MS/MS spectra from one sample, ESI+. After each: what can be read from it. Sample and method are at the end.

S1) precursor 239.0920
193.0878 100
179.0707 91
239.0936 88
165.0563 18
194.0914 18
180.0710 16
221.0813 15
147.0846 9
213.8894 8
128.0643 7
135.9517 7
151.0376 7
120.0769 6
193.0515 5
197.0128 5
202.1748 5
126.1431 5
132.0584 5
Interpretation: Precursor loses H2O to 221.0813, CH2O2 to 193.0878, C2H4O2 to 179.0707. No formula scored well. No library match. Eluted at 204 s.

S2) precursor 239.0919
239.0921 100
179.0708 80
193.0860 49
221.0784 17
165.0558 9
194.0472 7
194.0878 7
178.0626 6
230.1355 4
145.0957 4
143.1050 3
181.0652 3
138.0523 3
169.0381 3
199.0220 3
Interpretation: C12H15O5+; most likely C12H14O5 as [M+H]+. No structure assigned. A better scan would help confirm this. Eluted at 205 s.
Chance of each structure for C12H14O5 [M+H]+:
32% 3-carboxy-4-methyl-5-propylene-2-furanpropanoic acid, CC=Cc1oc(CCC(=O)O)c(C(=O)O)c1C
13% 3,4-dimethyl-5-carboxyethyl-2-furanacrylic acid, Cc1c(C=CC(=O)O)oc(CCC(=O)O)c1C
3% CC1=CC(=O)C(CC(=O)O)(CC(=O)O)C(C)=C1
3% CC1=CC=C(C)C(CC(=O)O)(CC(=O)O)C1=O
49% something else
Assigned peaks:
179.0708 C10H11O3+ loss of C2H4O2
193.0860 C11H13O3+ loss of CH2O2
239.0921 precursor

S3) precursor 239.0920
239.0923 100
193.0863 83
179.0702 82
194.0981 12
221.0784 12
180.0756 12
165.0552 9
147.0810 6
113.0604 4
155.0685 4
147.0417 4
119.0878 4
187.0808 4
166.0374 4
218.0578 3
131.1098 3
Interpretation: C12H15O5+; most likely C12H14O5 as [M+H]+. No structure assigned. A better scan would help confirm this. Eluted at 206 s.
Chance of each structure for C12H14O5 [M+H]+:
36% 3-carboxy-4-methyl-5-propylene-2-furanpropanoic acid, CC=Cc1oc(CCC(=O)O)c(C(=O)O)c1C
4% 3,4-dimethyl-5-carboxyethyl-2-furanacrylic acid, Cc1c(C=CC(=O)O)oc(CCC(=O)O)c1C
60% something else
Assigned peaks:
113.0604 C6H9O2+ loss of C6H6O3
147.0810 C10H11O+ loss of C2H4O4
165.0552 C9H9O3+ loss of C3H6O2
179.0702 C10H11O3+ loss of C2H4O2
193.0863 C11H13O3+ loss of CH2O2
239.0923 precursor

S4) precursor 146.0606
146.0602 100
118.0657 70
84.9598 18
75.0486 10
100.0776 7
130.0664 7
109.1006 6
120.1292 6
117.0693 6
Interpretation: Ion formula probably C9H8NO+. A better scan would help confirm this. Eluted at 206 s.
Assigned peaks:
118.0657 C8H8N+ loss of CO
146.0602 precursor

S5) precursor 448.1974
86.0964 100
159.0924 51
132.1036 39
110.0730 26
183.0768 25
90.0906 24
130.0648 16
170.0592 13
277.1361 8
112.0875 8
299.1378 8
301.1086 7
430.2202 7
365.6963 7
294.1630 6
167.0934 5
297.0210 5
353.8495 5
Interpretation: By mass alone: 159.0924 C10H11N2+, 130.0648 C9H8N+, 86.0964 C5H12N+. Commonly read as 159.0924 (tryptophan immonium), 130.0648 (indole methylene), 86.0964 (leucine or isoleucine immonium), though other structures fit. No formula scored well. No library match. Eluted at 207 s.

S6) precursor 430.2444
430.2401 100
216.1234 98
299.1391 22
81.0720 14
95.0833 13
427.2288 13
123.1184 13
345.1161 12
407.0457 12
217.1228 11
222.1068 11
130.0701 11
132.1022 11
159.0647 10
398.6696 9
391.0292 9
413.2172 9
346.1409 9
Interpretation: By mass alone: 132.1022 C6H14NO2+. No formula scored well. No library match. Eluted at 208 s.

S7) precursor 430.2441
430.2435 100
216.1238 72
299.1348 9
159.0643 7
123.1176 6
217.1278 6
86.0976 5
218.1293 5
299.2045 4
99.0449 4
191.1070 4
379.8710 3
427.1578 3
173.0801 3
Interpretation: Likely COC(=O)CCC(=O)OCCN1C(C)(C)CC(OC(=O)CCC(=O)OC)CC1(C)C (C21H35NO8, [M+H]+). A better scan would help confirm this. Eluted at 208 s.
Chance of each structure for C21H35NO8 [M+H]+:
73% COC(=O)CCC(=O)OCCN1C(C)(C)CC(OC(=O)CCC(=O)OC)CC1(C)C
27% something else
Assigned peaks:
99.0449 C5H7O2+
123.1176 C9H15+
173.0801 C8H13O4+
191.1070 C12H15O2+
216.1238 C10H18NO4+
430.2435 precursor

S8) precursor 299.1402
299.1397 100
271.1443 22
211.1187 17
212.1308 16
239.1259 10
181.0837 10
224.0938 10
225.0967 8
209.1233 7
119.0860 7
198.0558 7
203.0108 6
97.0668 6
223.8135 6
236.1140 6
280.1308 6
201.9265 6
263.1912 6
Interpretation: Ion formula probably C17H19N2O3+. A better scan would help confirm this. Eluted at 210 s.

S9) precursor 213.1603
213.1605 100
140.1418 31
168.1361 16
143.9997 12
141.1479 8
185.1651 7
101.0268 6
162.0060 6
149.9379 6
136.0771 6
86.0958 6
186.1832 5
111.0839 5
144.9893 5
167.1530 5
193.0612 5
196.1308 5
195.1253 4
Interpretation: Ion formula probably C11H21N2O2+. Eluted at 211 s.

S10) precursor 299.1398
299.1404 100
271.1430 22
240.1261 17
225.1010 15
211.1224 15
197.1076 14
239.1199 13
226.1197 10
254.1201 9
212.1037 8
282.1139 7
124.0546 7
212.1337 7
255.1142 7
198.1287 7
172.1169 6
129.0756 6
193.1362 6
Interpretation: Ion formula probably C17H19N2O3+. Eluted at 211 s.

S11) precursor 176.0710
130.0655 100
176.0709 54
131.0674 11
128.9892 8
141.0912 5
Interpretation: Likely Indole-3-acetic acid, O=C(O)Cc1c[nH]c2ccccc12 (C10H9NO2, [M+H]+). A better scan would help confirm this. Eluted at 212 s.
Chance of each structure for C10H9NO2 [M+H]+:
76% Indole-3-acetic acid, O=C(O)Cc1c[nH]c2ccccc12
24% something else
Assigned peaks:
130.0655 C9H8N+ indolylmethyl (quinolinium)
176.0709 precursor

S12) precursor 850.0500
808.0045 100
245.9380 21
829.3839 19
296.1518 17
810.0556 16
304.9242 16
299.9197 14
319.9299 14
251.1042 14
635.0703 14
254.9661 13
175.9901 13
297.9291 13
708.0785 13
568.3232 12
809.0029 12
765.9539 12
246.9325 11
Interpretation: Precursor loses C3H6 to 808.0045. No formula scored well. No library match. Eluted at 213 s.

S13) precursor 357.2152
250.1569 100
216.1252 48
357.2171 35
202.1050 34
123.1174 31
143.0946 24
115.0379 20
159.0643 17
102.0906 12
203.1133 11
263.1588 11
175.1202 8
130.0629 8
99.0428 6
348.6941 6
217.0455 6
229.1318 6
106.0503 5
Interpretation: By mass alone: 123.1174 C9H15+, 106.0503 C3H8NO3+. No formula scored well. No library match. Eluted at 216 s.

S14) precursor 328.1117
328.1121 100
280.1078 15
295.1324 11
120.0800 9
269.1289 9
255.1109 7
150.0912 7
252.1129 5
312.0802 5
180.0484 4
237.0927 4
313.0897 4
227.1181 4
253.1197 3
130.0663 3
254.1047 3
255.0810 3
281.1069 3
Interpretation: C17H18N3O2S+; most likely C17H17N3O2S as [M+H]+. No structure assigned. Eluted at 217 s.
Chance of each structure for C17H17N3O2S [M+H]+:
10% 4-[3-methylsulfanylanilino]-6,7-dimethoxyquinazoline, COc1cc2ncnc(Nc3cccc(SC)c3)c2cc1OC
90% something else
Assigned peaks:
120.0800 C8H10N+
150.0912 C9H12NO+ loss of C8H6N2OS
180.0484 C9H10NOS+ loss of C8H8N2O
227.1181 C14H15N2O+ loss of C3H3NOS
237.0927 C11H15N3OS+•
252.1129 C15H14N3O+ loss of C2H4OS
254.1047 C15H14N2O2+•
269.1289 C16H17N2O2+ loss of CHNS
280.1078 C16H14N3O2+ loss of CH4S
295.1324 C17H17N3O2+•
312.0802 C16H14N3O2S+ loss of CH4
328.1121 precursor

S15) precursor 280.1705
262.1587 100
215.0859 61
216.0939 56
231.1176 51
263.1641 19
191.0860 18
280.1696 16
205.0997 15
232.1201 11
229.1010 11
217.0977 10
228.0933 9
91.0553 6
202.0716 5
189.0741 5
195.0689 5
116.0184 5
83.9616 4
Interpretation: Candidate ion formulas, none certain: C19H22NO+ 0.96. Top candidate: [M+H]+ of C19H21NO. Under C19H22NO+: peaks explained: 262.1587 C19H20N+, 231.1176 C18H15+, 191.0860 C15H11+, 91.0553 C7H7+. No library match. Eluted at 220 s.

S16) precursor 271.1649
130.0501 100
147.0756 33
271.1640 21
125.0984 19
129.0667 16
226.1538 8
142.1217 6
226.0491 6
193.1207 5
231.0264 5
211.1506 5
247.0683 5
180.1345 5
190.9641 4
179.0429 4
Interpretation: Tentatively the lipid FA 8:1 amide of glutamine (C13H22N2O4, [M+H]+). A better scan would help confirm this. Eluted at 222 s.
Assigned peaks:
129.0667 C5H9N2O2+ loss of C8H14O2
130.0501 C5H8NO3+ loss of C8H15NO
147.0756 C5H11N2O3+ loss of C8H12O
271.1640 precursor

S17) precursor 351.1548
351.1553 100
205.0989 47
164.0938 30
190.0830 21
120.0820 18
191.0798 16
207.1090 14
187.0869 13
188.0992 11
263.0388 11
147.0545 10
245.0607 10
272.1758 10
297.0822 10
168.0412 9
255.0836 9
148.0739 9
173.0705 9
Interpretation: Ion formula probably C17H23N2O6+. A better scan would help confirm this. Eluted at 222 s.

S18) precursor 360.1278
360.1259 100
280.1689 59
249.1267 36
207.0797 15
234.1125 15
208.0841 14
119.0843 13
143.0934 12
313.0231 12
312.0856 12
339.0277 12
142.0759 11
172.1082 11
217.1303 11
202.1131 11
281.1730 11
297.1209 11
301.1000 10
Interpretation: Ion formula probably C19H22NO4S+. A better scan would help confirm this. Eluted at 222 s.

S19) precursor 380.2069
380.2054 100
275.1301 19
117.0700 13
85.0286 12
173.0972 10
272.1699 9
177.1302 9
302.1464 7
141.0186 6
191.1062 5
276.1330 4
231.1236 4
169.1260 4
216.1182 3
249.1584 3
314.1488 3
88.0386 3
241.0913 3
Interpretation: Ion formula probably C20H30NO6+. Eluted at 223 s.

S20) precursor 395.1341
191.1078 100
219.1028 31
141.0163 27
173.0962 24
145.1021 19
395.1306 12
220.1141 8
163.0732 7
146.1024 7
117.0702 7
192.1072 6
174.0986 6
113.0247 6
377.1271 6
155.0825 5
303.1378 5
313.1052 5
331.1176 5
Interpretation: Ion formula probably C19H23O9+. A better scan would help confirm this. Eluted at 223 s.
Chance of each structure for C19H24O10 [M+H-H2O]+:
25% CC(Cc1ccc(C(C)C(=O)OC2OC(C(=O)O)C(O)C(O)C2O)cc1)C(=O)O
75% something else
Assigned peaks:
117.0702 C9H9+
145.1021 C11H13+
173.0962 C12H13O+
191.1078 C12H15O2+
219.1028 C13H15O3+ loss of C6H8O6
331.1176 C18H19O6+ loss of CH2O2 + H2O
395.1306 precursor

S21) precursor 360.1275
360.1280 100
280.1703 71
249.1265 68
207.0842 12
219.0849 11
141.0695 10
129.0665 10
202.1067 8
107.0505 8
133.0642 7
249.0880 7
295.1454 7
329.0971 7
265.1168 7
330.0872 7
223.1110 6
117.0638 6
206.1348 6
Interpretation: Ion formula probably C19H22NO4S+. A better scan would help confirm this. Eluted at 223 s.
Chance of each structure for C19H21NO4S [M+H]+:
7% CNCCC=C1c2ccccc2CCc2ccc(OS(=O)(=O)O)cc21 (in silico)
4% Cc1ccc(S(=O)(=O)N2CCC(C(=O)O)(c3ccccc3)CC2)cc1
89% something else
Assigned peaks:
133.0642 C9H9O+
141.0695 C11H9+
202.1067 C9H16NO4+ loss of C10H6S
207.0842 C12H15OS+ loss of C7H7NO3
219.0849 C13H15OS+ loss of C6H7NO3
223.1110 C16H15O+ loss of C3H7NO3S
280.1703 C19H22NO+ loss of SO3
360.1280 precursor

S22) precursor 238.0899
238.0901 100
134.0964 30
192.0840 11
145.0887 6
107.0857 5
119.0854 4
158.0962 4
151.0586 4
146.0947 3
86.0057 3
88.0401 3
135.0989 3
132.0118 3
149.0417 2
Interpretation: Tentatively 2-(3,4-dimethylphenyl)-1,3-thiazolidine-4-carboxylic acid, Cc1ccc(C2NC(C(=O)O)CS2)cc1C or a related isomer (C12H15NO2S, [M+H]+). Class: Carboxylic acids and derivatives. Eluted at 224 s.
Chance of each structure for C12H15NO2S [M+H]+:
30% 2-(3,5-dimethylphenyl)-1,3-thiazolidine-4-carboxylic acid, Cc1cc(C)cc(C2NC(C(=O)O)CS2)c1
27% 2-(3,4-dimethylphenyl)-1,3-thiazolidine-4-carboxylic acid, Cc1ccc(C2NC(C(=O)O)CS2)cc1C
3% 2-(2,5-dimethylphenyl)-1,3-thiazolidine-4-carboxylic acid, Cc1ccc(C)c(C2NC(C(=O)O)CS2)c1
40% something else
Assigned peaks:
86.0057 C3H4NS+ loss of C9H12O2
88.0401 C3H6NO2+ loss of C9H10S
107.0857 C8H11+ loss of C4H5NO2S
119.0854 C9H11+ loss of C3H5NO2S
132.0118 C4H6NO2S+ loss of C8H10
134.0964 C9H12N+ loss of C3H4O2S
145.0887 C10H11N+•
149.0417 C9H9S+ loss of C3H7NO2
151.0586 C9H11S+ loss of C3H5NO2
158.0962 C11H12N+ loss of CH4O2S
192.0840 C11H14NS+ loss of CH2O2
238.0901 precursor

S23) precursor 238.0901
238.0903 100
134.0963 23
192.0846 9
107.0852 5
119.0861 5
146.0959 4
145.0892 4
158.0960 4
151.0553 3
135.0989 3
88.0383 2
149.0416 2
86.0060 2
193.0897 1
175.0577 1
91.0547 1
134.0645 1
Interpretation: Tentatively 2-(3,4-dimethylphenyl)-1,3-thiazolidine-4-carboxylic acid, Cc1ccc(C2NC(C(=O)O)CS2)cc1C or a related isomer (C12H15NO2S, [M+H]+). Class: Carboxylic acids and derivatives. Eluted at 225 s.
Chance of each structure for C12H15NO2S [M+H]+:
30% 2-(3,5-dimethylphenyl)-1,3-thiazolidine-4-carboxylic acid, Cc1cc(C)cc(C2NC(C(=O)O)CS2)c1
27% 2-(3,4-dimethylphenyl)-1,3-thiazolidine-4-carboxylic acid, Cc1ccc(C2NC(C(=O)O)CS2)cc1C
3% 2-(2,5-dimethylphenyl)-1,3-thiazolidine-4-carboxylic acid, Cc1ccc(C)c(C2NC(C(=O)O)CS2)c1
40% something else
Assigned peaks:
86.0060 C3H4NS+ loss of C9H12O2
91.0547 C7H7+ loss of C5H9NO2S
107.0852 C8H11+ loss of C4H5NO2S
119.0861 C9H11+ loss of C3H5NO2S
134.0645 C5H12NOS+ loss of C7H4O
134.0963 C9H12N+ loss of C3H4O2S
145.0892 C10H11N+•
146.0959 C10H12N+ loss of C2H4O2S
149.0416 C9H9S+ loss of C3H7NO2
151.0553 C12H7+ loss of H9NO2S
158.0960 C11H12N+ loss of CH4O2S
175.0577 C11H11S+ loss of CH5NO2
192.0846 C11H14NS+ loss of CH2O2
238.0903 precursor

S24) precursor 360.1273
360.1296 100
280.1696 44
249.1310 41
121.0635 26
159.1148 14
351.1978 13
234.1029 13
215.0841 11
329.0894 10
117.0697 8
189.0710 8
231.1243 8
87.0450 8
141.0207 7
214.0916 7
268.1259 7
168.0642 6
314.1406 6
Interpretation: Precursor loses SO3 to 280.1696. By mass alone: 117.0697 C9H9+. No formula scored well. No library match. Eluted at 225 s.

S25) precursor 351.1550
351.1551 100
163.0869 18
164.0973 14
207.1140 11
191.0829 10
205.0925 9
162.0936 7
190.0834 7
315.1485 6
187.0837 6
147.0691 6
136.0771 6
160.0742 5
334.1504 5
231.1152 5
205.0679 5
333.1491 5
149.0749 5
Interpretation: Ion formula probably C17H23N2O6+. A better scan would help confirm this. Eluted at 225 s.

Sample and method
Organism or sample type: Homo sapiens
Instrument: maXis 4G
Preparation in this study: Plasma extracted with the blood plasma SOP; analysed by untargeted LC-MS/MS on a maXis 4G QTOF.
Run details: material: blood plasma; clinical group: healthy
Data set: Nobel twin study blood plasma
Keywords: blood, serum, twins, NAFLD, Cirrhosis
